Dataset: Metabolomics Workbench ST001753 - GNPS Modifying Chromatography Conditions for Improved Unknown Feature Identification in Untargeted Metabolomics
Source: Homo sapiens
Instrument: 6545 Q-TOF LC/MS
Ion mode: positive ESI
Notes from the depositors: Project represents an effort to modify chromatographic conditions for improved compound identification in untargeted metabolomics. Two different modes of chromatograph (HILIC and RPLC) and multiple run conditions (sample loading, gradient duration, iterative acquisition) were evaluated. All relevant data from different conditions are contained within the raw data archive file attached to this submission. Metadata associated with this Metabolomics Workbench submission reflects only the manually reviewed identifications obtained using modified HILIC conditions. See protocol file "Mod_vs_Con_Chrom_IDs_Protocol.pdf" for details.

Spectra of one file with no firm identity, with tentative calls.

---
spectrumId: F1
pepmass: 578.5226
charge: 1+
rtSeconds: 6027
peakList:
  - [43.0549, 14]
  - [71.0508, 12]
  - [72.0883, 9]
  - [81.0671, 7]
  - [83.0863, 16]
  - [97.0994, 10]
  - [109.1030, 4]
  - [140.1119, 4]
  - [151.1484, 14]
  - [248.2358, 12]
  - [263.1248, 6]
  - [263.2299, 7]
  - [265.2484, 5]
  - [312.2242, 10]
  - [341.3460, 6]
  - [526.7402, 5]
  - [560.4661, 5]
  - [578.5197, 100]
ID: Low-mass fragments fit 151.1484 C11H19+, 43.0549 C3H7+. No confident formula. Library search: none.

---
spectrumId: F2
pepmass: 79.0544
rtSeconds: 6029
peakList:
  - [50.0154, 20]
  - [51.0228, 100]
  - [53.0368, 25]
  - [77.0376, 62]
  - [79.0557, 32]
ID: Ion formula probably C6H7+. Confidence 0.84.
Peak formulas, by exact mass: m/z 50.0154 C4H2+•; m/z 51.0228 C4H3+ (C2H4 lost)

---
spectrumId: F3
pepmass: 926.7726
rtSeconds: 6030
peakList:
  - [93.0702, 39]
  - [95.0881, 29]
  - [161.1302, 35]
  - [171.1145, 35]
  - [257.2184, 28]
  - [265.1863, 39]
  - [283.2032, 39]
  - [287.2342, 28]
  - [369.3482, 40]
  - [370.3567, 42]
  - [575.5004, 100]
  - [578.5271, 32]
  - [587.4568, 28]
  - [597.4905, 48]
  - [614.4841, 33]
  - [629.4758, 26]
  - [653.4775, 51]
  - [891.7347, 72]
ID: Neutral losses: H2O + NH3 to 891.7347. Low-mass fragments fit 93.0702 C7H9+. No confident formula. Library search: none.

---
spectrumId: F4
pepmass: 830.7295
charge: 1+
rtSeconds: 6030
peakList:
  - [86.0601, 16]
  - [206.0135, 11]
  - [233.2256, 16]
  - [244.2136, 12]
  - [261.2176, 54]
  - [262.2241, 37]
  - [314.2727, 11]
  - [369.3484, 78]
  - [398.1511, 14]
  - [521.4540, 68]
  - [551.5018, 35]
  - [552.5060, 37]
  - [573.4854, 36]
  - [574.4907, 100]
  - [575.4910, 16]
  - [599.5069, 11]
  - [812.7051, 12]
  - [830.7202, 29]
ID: Low-mass fragments fit 86.0601 C4H8NO+. No confident formula. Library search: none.

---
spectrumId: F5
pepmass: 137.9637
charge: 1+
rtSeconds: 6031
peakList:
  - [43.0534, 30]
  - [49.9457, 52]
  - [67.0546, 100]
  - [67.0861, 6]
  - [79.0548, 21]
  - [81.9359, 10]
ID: No confident formula. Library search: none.

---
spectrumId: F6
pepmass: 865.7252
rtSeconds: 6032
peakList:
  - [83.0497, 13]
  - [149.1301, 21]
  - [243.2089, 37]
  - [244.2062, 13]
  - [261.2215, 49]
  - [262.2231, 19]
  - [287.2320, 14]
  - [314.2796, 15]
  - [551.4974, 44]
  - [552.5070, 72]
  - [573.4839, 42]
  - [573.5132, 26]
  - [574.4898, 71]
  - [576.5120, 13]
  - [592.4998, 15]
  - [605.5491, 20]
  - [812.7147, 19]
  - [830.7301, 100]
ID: Ion formula probably C56H97O6+.

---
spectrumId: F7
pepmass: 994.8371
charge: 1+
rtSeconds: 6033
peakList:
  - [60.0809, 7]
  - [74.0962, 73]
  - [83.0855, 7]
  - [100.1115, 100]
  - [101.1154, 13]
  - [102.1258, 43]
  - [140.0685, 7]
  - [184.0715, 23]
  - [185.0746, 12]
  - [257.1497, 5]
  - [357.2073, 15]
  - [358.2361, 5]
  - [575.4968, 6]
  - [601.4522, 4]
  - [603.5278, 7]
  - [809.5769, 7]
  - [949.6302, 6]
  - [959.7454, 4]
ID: Low-mass fragments fit 100.1115 C6H14N+, 83.0855 C6H11+, 74.0962 C4H12N+, 60.0809 C3H10N+. No confident formula. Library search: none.

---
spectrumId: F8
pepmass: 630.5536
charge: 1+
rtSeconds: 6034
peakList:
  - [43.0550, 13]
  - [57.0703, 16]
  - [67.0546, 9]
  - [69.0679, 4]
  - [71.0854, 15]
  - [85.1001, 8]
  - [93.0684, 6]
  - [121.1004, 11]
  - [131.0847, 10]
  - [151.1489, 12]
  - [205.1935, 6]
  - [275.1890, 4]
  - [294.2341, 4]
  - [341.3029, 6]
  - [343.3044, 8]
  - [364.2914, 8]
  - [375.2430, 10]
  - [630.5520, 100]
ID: Low-mass fragments fit 131.0847 C10H11+, 121.1004 C9H13+, 71.0854 C5H11+, 67.0546 C5H7+, 57.0703 C4H9+, 43.0550 C3H7+. No confident formula. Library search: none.

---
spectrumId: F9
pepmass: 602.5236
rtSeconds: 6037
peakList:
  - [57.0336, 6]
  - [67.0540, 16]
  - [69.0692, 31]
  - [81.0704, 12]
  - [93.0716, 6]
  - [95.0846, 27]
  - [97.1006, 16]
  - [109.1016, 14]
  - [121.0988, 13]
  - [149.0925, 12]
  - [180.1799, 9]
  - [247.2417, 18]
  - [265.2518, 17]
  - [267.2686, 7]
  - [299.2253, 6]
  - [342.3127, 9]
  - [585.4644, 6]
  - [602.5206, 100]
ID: Low-mass fragments fit 109.1016 C8H13+, 97.1006 C7H13+, 95.0846 C7H11+, 81.0704 C6H9+, 69.0692 C5H9+, 67.0540 C5H7+, 57.0336 C3H5O+. Candidate ion formulas, none certain: C37H68N3O3+ 0.34. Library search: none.

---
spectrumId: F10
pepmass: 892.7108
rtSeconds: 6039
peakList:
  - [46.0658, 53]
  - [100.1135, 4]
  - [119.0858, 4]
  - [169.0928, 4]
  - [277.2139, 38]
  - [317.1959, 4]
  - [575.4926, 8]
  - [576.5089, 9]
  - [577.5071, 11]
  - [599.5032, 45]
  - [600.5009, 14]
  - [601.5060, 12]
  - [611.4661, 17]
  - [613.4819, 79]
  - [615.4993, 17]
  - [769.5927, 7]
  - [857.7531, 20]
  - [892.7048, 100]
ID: Low-mass fragments fit 119.0858 C9H11+, 46.0658 C2H8N+. No confident formula. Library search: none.

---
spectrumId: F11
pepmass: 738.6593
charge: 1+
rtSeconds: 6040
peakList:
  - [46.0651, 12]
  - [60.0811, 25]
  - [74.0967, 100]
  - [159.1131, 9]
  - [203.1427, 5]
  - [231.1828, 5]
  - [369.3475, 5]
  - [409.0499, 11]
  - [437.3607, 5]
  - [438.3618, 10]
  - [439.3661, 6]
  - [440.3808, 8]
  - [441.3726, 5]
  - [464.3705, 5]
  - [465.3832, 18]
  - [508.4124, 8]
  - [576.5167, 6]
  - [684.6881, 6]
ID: Ion formula probably C45H88NO6+. Confidence 0.80.
Peak formulas, by exact mass: m/z 203.1427 C14H19O+; m/z 437.3607 C27H49O4+; m/z 576.5167 C33H70NO6+ (C12H18 lost)

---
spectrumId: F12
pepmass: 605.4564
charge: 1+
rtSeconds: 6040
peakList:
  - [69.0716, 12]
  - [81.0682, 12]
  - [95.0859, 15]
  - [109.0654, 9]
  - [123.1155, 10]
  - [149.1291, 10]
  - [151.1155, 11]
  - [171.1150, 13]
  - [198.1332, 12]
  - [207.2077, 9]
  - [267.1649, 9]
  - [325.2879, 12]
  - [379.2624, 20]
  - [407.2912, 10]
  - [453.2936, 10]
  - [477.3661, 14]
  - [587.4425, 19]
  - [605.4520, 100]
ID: Ion formula probably C40H61O4+.

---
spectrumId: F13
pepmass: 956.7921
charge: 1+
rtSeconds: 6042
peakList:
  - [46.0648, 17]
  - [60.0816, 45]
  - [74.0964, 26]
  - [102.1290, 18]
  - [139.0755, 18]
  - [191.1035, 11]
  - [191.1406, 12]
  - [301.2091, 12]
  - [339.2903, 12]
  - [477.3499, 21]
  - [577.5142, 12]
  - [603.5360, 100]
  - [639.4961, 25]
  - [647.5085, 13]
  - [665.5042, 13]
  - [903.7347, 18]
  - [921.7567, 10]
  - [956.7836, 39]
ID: Neutral losses: H2O + NH3 to 921.7567. Low-mass fragments fit 74.0964 C4H12N+, 60.0816 C3H10N+, 46.0648 C2H8N+. No confident formula. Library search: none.

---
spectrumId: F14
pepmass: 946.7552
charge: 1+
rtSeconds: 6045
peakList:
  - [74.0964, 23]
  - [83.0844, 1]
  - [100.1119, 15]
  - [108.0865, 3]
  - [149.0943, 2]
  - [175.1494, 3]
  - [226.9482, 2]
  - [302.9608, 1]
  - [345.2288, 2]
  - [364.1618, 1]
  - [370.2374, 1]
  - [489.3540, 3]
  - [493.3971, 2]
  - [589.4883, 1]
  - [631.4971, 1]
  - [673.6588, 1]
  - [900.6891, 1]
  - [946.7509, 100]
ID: Low-mass fragments fit 100.1119 C6H14N+, 74.0964 C4H12N+. No confident formula. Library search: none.

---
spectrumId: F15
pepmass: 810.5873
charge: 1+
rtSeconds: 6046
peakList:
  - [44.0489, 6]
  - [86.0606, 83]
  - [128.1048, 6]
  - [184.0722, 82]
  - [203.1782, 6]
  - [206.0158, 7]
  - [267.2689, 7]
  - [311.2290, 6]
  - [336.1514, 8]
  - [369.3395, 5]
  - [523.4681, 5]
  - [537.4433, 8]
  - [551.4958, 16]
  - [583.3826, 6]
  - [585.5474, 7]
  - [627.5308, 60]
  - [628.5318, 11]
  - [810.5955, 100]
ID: Low-mass fragments fit 86.0606 C4H8NO+, 44.0489 C2H6N+. No confident formula. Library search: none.
